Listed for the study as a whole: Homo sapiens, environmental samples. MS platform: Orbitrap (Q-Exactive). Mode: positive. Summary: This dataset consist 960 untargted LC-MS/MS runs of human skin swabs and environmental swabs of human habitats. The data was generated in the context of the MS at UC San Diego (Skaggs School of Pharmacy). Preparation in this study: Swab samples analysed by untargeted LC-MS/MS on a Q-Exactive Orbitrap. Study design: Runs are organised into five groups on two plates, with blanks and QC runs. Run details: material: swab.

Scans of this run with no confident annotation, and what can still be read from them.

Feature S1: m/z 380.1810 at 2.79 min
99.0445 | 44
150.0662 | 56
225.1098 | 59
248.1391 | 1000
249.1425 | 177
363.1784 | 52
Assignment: Likely CCCCCC(=O)Cc1cnc2ccn(C3OC(CO)C(O)C3O)c(=O)n12 (C18H25N3O6, [M+H]+).
Peaks:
248.1391: C13H18N3O2+
150.0662: C7H8N3O+
99.0445: C5H7O2+
Structure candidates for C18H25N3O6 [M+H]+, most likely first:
CCCCCC(=O)Cc1cnc2ccn(C3OC(CO)C(O)C3O)c(=O)n12: 0.71
other: 0.29

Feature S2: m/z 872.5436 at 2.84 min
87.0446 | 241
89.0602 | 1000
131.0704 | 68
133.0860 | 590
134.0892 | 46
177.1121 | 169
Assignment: Likely OCCOCCOCCOCCOCCOCCOCCOCCOCCOCCOCCOCCOCCOCCOCCOCCOCCOCCOCCO (C38H78O20, [M+NH4]+). Class: Organooxygen compounds.
Peaks:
177.1121: C8H17O4+
133.0860: C6H13O3+
131.0704: C6H11O3+
89.0602: C4H9O2+
87.0446: C4H7O2+
Structure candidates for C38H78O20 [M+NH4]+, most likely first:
OCCOCCOCCOCCOCCOCCOCCOCCOCCOCCOCCOCCOCCOCCOCCOCCOCCOCCOCCO: 0.73
other: 0.27

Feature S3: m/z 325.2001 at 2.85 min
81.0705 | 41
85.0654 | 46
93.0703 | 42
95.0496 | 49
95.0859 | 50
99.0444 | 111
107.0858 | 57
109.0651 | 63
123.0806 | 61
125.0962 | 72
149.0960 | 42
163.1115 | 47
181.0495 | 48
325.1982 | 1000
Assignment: Tentative formulas, best first: C18H29O5+ (score 0.81, explains 100%). Under C18H29O5+: peaks explained: 181.0495 C9H9O4+, 163.1115 C11H15O+, 149.0960 C10H13O+, 125.0962 C8H13O+, 109.0651 C7H9O+, 107.0858 C8H11+, 99.0444 C5H7O2+, 95.0859 C7H11+, 95.0496 C6H7O+, 93.0703 C7H9+, 85.0654 C5H9O+, 81.0705 C6H9+.

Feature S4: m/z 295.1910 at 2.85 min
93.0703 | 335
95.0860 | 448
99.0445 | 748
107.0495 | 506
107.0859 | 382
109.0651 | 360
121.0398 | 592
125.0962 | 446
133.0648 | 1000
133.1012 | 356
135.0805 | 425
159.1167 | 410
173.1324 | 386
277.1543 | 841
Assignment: Ion C17H27O4+, likely [M+H]+ of C17H26O4; structure open.
Peaks:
173.1324: C13H17+
159.1167: C12H15+
135.0805: C9H11O+
133.1012: C10H13+
133.0648: C9H9O+
125.0962: C8H13O+
109.0651: C7H9O+
107.0859: C8H11+
107.0495: C7H7O+
99.0445: C5H7O2+
95.0860: C7H11+
93.0703: C7H9+

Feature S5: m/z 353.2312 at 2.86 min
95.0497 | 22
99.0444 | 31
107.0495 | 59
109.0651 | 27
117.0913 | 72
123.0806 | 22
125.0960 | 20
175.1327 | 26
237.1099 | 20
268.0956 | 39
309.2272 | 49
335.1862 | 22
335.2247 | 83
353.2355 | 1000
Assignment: Fragments with one fitting formula: 125.0960 C8H13O+, 117.0913 C6H13O2+, 109.0651 C7H9O+, 107.0495 C7H7O+, 99.0444 C5H7O2+, 95.0497 C6H7O+.

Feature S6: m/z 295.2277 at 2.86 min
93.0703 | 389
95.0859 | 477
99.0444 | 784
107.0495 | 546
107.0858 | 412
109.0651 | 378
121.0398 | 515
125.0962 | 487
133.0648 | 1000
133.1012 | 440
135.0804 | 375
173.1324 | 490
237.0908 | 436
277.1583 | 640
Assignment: Ion C18H31O3+, likely [M+H]+ of C18H30O3; structure open.
Peaks:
135.0804: C9H11O+
133.1012: C10H13+
133.0648: C9H9O+
125.0962: C8H13O+
109.0651: C7H9O+
107.0858: C8H11+
107.0495: C7H7O+
99.0444: C5H7O2+
95.0859: C7H11+
93.0703: C7H9+

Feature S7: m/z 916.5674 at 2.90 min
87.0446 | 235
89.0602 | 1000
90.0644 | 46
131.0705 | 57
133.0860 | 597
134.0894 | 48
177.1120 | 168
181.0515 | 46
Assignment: Likely OCCOCCOCCOCCOCCOCCOCCOCCOCCOCCOCCOCCOCCOCCOCCOCCOCCOCCOCCOCCO (C40H82O21, [M+NH4]+). Class: Organooxygen compounds.
Peaks:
177.1120: C8H17O4+
133.0860: C6H13O3+
131.0705: C6H11O3+
89.0602: C4H9O2+
87.0446: C4H7O2+
Structure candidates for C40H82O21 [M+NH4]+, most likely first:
OCCOCCOCCOCCOCCOCCOCCOCCOCCOCCOCCOCCOCCOCCOCCOCCOCCOCCOCCOCCO: 0.77
other: 0.23

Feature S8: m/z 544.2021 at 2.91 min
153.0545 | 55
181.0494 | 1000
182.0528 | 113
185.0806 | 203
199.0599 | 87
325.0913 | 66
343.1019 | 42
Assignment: Tentatively COc1cc(C(=O)OCC2OC(Oc3cc(OC)c(OC)c(OC)c3)C(O)C(O)C2O)cc(OC)c1O or a related isomer (C24H30O13, [M+NH4]+). Class: Tannins.
Peaks:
343.1019: C15H19O9+
325.0913: C15H17O8+
199.0599: C9H11O5+
185.0806: C9H13O4+
181.0494: C9H9O4+
153.0545: C8H9O3+
Structure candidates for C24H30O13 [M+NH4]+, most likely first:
COc1cc(C(=O)OCC2OC(Oc3cc(OC)c(OC)c(OC)c3)C(O)C(O)C2O)cc(OC)c1O: 0.38
other: 0.62

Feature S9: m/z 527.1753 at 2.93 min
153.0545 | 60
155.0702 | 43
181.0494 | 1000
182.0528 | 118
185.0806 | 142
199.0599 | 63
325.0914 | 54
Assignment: Tentatively COc1cc(C(=O)OCC2OC(Oc3cc(OC)c(OC)c(OC)c3)C(O)C(O)C2O)cc(OC)c1O or a related isomer (C24H30O13, [M+H]+).
Peaks:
325.0914: C15H17O8+
199.0599: C9H11O5+
185.0806: C9H13O4+
181.0494: C9H9O4+
155.0702: C8H11O3+
153.0545: C8H9O3+
Structure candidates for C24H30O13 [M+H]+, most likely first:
COc1cc(C(=O)OCC2OC(Oc3cc(OC)c(OC)c(OC)c3)C(O)C(O)C2O)cc(OC)c1O: 0.12
COc1cc(OC)c(OC2OC(COC(=O)c3cc(OC)c(O)c(OC)c3)C(O)C(O)C2O)c(OC)c1 (in silico): 0.04
other: 0.84

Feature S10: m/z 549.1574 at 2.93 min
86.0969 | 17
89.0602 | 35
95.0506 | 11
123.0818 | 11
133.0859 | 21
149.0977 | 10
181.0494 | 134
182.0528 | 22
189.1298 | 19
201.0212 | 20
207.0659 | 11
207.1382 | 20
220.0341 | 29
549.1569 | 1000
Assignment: Fragments with one fitting formula: 133.0859 C6H13O3+, 89.0602 C4H9O2+, 86.0969 C5H12N+.

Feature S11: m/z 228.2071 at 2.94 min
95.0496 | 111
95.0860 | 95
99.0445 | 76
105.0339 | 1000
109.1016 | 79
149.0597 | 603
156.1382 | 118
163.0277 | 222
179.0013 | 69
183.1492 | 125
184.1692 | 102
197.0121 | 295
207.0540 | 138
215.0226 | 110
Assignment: Best ion formula, uncertain: C12H26N3O+. A better scan would help confirm this.
Peaks:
184.1692: C11H22NO+
183.1492: C10H19N2O+
156.1382: C9H18NO+
109.1016: C8H13+
105.0339: C7H5O+
95.0860: C7H11+
95.0496: C6H7O+

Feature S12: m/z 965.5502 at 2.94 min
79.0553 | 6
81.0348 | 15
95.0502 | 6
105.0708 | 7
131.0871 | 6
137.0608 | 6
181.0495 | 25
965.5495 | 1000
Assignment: Composition C42H86NaO22+; not identified further. Another ion of the same compound would help confirm this.

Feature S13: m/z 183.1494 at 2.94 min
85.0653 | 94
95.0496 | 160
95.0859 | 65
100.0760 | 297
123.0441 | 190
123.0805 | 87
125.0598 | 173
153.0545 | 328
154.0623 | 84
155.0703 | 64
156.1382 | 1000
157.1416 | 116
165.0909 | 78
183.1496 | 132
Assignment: Ion C10H19N2O+, likely [M+H]+ of C10H18N2O; structure open.
Peaks:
183.1496: C10H19N2O+ (precursor)
156.1382: C9H18NO+
100.0760: C5H10NO+
95.0859: C7H11+
95.0496: C6H7O+
85.0653: C5H9O+

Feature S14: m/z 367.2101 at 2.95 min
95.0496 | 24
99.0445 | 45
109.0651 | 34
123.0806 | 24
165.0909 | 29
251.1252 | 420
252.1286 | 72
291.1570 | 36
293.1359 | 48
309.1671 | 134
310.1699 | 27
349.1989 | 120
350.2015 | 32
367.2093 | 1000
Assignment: Likely magnesium adduct ion: MgC16H36O5Cl+.

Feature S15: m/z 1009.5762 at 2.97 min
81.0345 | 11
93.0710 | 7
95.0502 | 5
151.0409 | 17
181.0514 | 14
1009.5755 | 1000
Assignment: Best ion formula, uncertain: C44H90NaO23+. Another ion of the same compound would help confirm this.

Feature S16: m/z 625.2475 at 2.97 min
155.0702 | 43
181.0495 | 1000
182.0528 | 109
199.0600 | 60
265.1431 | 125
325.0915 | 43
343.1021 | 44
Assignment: Tentatively COc1cc(C(=O)OCC2OC(OC3CC4(C)COC(C)(C3)C4(O)C=CC(C)=CC(=O)O)C(O)C(O)C2O)cc(OC)c1O or a related isomer (C30H40O14, [M+H]+).
Peaks:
343.1021: C15H19O9+
325.0915: C15H17O8+
265.1431: C15H21O4+
199.0600: C9H11O5+
181.0495: C9H9O4+
155.0702: C8H11O3+
Structure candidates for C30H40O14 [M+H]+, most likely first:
COc1cc(C(=O)OCC2OC(OC3CC4(C)COC(C)(C3)C4(O)C=CC(C)=CC(=O)O)C(O)C(O)C2O)cc(OC)c1O: 0.64
other: 0.36

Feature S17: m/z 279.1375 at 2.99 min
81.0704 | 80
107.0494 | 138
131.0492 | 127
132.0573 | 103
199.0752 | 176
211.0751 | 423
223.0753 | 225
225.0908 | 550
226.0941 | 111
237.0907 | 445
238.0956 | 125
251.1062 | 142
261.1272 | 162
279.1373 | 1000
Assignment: Ion C19H19O2+, likely [M+H]+ of C19H18O2; structure open.
Peaks:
279.1373: C19H19O2+ (precursor)
261.1272: C19H17O+
251.1062: C17H15O2+
237.0907: C16H13O2+
225.0908: C15H13O2+
223.0753: C15H11O2+
211.0751: C14H11O2+
199.0752: C13H11O2+
132.0573: C9H8O+•
131.0492: C9H7O+
107.0494: C7H7O+
81.0704: C6H9+
Structure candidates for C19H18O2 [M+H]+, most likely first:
Oc1ccc2cc1-c1cc(ccc1O)CCC=CC=CC2: 0.21
Oc1ccc2cc1Oc1ccc(cc1)CCC=CC=CC2: 0.08
other: 0.71

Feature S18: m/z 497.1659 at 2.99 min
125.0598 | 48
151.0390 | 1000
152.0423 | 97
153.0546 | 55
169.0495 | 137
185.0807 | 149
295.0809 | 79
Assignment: Tentatively COc1cc(C(=O)OCC2OC(Oc3cc(OC)c(OC)c(OC)c3)C(O)C(O)C2O)ccc1O or a related isomer (C23H28O12, [M+H]+). Class: Tannins.
Peaks:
295.0809: C14H15O7+
185.0807: C9H13O4+
169.0495: C8H9O4+
153.0546: C8H9O3+
151.0390: C8H7O3+
125.0598: C7H9O2+
Structure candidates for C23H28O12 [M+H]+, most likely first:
COc1cc(C(=O)OCC2OC(Oc3cc(OC)c(OC)c(OC)c3)C(O)C(O)C2O)ccc1O: 0.53
other: 0.47

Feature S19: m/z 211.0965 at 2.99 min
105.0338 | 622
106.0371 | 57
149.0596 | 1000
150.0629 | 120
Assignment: Likely 2-(2-Hydroxyethoxy)ethyl benzoate, O=C(OCCOCCO)c1ccccc1 (C11H14O4, [M+H]+). Class: Benzene and substituted derivatives.
Peaks:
149.0596: C9H9O2+
105.0338: C7H5O+ benzoyl
Structure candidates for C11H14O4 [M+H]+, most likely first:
2-(2-Hydroxyethoxy)ethyl benzoate, O=C(OCCOCCO)c1ccccc1: 0.76
other: 0.24

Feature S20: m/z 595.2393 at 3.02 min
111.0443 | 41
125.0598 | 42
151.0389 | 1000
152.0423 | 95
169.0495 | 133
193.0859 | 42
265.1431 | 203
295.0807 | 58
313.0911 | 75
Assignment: Best ion formula, uncertain: C29H39O13+.
Peaks:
313.0911: C14H17O8+
295.0807: C14H15O7+
265.1431: C15H21O4+
193.0859: C11H13O3+
169.0495: C8H9O4+
151.0389: C8H7O3+
125.0598: C7H9O2+
111.0443: C6H7O2+

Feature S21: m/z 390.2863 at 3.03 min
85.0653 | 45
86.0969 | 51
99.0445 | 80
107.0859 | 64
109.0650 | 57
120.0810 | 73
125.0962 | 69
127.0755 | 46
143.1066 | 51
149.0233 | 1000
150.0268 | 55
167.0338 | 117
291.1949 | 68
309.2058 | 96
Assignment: Fragments with one fitting formula: 143.1066 C8H15O2+, 125.0962 C8H13O+, 120.0810 C8H10N+, 109.0650 C7H9O+, 107.0859 C8H11+, 99.0445 C5H7O2+, 86.0969 C5H12N+.

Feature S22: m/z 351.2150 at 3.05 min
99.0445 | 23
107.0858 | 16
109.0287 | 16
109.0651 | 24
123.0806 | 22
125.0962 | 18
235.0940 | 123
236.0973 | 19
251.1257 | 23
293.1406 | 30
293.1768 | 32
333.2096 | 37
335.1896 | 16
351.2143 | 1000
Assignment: Best ion formula, uncertain: C18H32NaO5+.
Peaks:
351.2143: C18H32NaO5+ (precursor)
251.1257: C12H20NaO4+
235.0940: C11H16NaO4+
125.0962: C8H13O+
109.0651: C7H9O+
109.0287: C6H5O2+
107.0858: C8H11+
99.0445: C5H7O2+

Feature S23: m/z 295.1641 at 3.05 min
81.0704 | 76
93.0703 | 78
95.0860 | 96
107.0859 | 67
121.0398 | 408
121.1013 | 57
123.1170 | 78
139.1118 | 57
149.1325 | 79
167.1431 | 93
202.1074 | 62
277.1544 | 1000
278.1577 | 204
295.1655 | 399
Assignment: Likely metal adduct ion.

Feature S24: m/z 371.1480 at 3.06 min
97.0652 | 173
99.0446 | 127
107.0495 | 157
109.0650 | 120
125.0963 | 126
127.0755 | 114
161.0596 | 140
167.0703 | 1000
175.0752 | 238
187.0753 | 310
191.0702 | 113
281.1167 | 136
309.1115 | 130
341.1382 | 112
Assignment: Likely calcium adduct ion: CaC13H28N2O6Na+.

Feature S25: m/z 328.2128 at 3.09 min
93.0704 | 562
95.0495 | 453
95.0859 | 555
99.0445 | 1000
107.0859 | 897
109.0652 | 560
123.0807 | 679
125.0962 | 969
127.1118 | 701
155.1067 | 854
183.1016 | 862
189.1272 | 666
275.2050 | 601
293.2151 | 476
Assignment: Best ion formula, uncertain: C17H30NO5+. May be an in-source fragment.
Peaks:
183.1016: C10H15O3+
155.1067: C9H15O2+
127.1118: C8H15O+
125.0962: C8H13O+
109.0652: C7H9O+
107.0859: C8H11+
99.0445: C5H7O2+
95.0859: C7H11+
95.0495: C6H7O+
93.0704: C7H9+

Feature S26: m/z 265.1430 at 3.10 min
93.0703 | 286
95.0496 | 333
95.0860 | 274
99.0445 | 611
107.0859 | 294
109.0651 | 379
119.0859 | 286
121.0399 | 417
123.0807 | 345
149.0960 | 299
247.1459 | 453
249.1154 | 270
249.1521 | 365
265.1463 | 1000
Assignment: Precursor loses C6H10O4 to 119.0859. Fragments with one fitting formula: 149.0960 C10H13O+, 119.0859 C9H11+, 109.0651 C7H9O+, 107.0859 C8H11+, 99.0445 C5H7O2+, 95.0860 C7H11+, 95.0496 C6H7O+, 93.0703 C7H9+.

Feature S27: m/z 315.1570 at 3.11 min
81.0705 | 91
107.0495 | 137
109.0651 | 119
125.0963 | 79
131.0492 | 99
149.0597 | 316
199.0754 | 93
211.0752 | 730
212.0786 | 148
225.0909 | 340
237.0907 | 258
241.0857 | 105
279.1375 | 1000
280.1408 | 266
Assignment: Composition C17H24NaO4+; not identified further. Another ion of the same compound would help confirm this.

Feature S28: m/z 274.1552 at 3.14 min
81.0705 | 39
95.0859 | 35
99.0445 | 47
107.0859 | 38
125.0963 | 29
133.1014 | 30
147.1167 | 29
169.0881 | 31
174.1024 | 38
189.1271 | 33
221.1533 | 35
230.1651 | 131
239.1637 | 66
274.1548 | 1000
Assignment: Precursor loses CO2 to 230.1651. Fragments with one fitting formula: 174.1024 C10H12N3+, 147.1167 C11H15+, 133.1014 C10H13+, 125.0963 C8H13O+, 107.0859 C8H11+, 99.0445 C5H7O2+, 95.0859 C7H11+, 81.0705 C6H9+.

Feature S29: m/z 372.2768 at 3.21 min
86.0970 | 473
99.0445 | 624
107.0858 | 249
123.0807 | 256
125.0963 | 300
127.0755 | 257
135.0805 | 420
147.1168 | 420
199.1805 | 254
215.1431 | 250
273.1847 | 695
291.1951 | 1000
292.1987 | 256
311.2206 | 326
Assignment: Fragments with one fitting formula: 147.1168 C11H15+, 135.0805 C9H11O+, 127.0755 C7H11O2+, 125.0963 C8H13O+, 107.0858 C8H11+, 99.0445 C5H7O2+, 86.0970 C5H12N+.
